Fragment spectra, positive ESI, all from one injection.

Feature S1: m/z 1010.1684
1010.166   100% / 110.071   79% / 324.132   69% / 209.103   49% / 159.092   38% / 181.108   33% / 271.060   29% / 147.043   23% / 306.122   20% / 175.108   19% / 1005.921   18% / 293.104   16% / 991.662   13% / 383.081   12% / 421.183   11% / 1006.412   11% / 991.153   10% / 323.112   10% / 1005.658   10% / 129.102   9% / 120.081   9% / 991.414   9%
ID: Small ions: 120.081 C8H10N+. Retention time: 3.7 min.

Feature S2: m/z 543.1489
188.070   100% "C11H10NO2+" / 144.079   95% "C10H10N+" / 283.069   40% / 145.078   34% / 210.052   32% / 170.059   31% "C11H8NO+" / 239.078   27% / 346.070   22% "C20H12NO5+" / 189.074   20% / 96.006   15% "C2H3NNaO2+" / 273.055   14% / 328.061   12% / 284.072   12% / 261.087   11% / 255.042   9% / 217.091   8% / 166.066   7% / 291.065   6% / 221.066   6% / 364.082   5% / 329.066   5% / 347.074   5%
ID: Ion formula probably C26H24N4NaO8+. This ion alone may not settle the call. Retention time: 1.8 min.

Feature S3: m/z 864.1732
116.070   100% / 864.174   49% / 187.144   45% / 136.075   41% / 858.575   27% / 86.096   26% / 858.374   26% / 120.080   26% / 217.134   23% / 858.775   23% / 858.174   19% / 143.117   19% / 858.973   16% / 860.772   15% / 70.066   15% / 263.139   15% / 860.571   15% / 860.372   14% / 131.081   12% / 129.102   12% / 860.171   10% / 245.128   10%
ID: Small ions: 120.080 C8H10N+, 116.070 C5H10NO2+, 86.096 C5H12N+, 70.066 C4H8N+. Often a marker: 120.080 (phenylalanine immonium), 86.096 (leucine or isoleucine immonium); isomers are possible. Retention time: 4.3 min.

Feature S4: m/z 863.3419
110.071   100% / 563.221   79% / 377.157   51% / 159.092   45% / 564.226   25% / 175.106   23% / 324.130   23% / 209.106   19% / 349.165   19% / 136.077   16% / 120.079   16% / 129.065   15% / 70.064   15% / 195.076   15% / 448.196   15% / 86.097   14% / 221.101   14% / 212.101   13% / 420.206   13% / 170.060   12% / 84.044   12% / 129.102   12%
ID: Small ions: 86.097 C5H12N+, 84.044 C4H6NO+, 70.064 C4H8N+. Often a marker: 70.064 (proline immonium); isomers are possible. Retention time: 3.7 min.

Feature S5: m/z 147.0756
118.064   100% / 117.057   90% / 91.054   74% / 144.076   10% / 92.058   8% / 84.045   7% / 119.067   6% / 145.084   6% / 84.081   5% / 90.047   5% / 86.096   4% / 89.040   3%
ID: Small ions: 84.045 C4H6NO+. Retention time: 0.8 min.

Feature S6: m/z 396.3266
396.327   100% "C27H42NO+ (precursor)" / 98.096   4% "C6H12N+" / 150.128   1% "C10H16N+" / 253.198   1% / 165.149   1% / 380.305   1%
ID: Composition C27H42NO+; not identified further. A better scan would help confirm this. Retention time: 4.0 min.

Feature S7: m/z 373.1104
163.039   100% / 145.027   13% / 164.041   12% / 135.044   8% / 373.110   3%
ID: No confident match or formula. Retention time: 2.3 min.

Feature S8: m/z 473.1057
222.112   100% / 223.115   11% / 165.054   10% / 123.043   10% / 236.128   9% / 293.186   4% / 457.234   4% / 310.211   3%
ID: Ion formula probably C21H22NaO11+. This ion alone may not settle the call. Retention time: 2.7 min.

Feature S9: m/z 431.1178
163.038   100% "C9H7O3+" / 145.028   12% "C9H5O2+" / 164.041   10% / 271.064   3% / 237.076   3% / 135.044   3%
ID: C18H23O12+; most likely C18H22O12 as [M+H]+. No structure assigned. Retention time: 1.7 min.

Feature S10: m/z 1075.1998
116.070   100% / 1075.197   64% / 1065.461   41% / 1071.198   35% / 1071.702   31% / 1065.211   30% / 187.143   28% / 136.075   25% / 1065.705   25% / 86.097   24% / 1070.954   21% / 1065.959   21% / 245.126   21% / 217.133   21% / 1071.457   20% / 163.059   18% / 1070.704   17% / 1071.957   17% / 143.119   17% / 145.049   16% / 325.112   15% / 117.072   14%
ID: Small ions: 116.070 C5H10NO2+, 86.097 C5H12N+. Often a marker: 86.097 (leucine or isoleucine immonium); isomers are possible. Retention time: 4.4 min.

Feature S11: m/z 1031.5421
869.491   100% / 147.065   92% "C6H11O4+" / 253.195   81% "C19H25+" / 129.054   61% "C6H9O3+" / 415.319   58% "C27H43O3+" / 1031.547   57% "C51H83O21+ (precursor)" / 870.493   54% / 271.205   44% "C19H27O+" / 397.311   29% "C27H41O2+" / 725.376   23% / 167.106   21% "C10H15O2+" / 416.326   21% / 85.028   19% "C4H5O2+" / 257.100   17% "C12H17O6+" / 254.196   17% / 115.074   16% "C6H11O2+" / 871.493   16% / 293.122   15% "C12H21O8+" / 239.089   14% "C12H15O5+" / 272.210   13% / 275.114   13% / 283.242   11% "C21H31+"
ID: Composition C51H83O21+; not identified further. Class: Steroids and steroid derivatives. Retention time: 4.1 min.

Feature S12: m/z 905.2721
289.070   100% "C15H13O6+" / 147.043   82% "C9H7O2+" / 293.102   69% "C15H17O6+" / 271.060   47% "C15H11O5+" / 121.028   41% "C7H5O2+" / 290.074   16% / 294.105   12% / 433.113   9% / 148.047   8% / 272.063   8% / 313.070   6% "C17H13O6+" / 275.091   6% "C15H15O5+" / 725.208   6% / 213.091   5% "C14H13O2+" / 122.031   4% / 381.096   3% / 331.081   3% / 111.044   3% / 455.154   3%
ID: C42H49O22+; most likely C42H48O22 as [M+H]+. No structure assigned. A better scan would help confirm this. Retention time: 3.4 min.
Possible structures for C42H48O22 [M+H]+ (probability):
  CC1OC(OCC2OC(OC3=C(c4ccc(O)c(O)c4)OC4=CC(O)C=C(OC5OC(CO)C(O)C(O)C5O)C4=C3)C(O)C(O)C2O)C(O)C(O)C1OC(=O)C=Cc1ccc(O)cc1 (in silico) (0.10)
  other (0.90)

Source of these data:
Sample origin: Solanum tuberosum
Acquired on: maXis
Preparation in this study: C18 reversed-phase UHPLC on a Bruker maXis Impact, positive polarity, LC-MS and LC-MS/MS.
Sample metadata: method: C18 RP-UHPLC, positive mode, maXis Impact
Study: Food potato 2018
Accession: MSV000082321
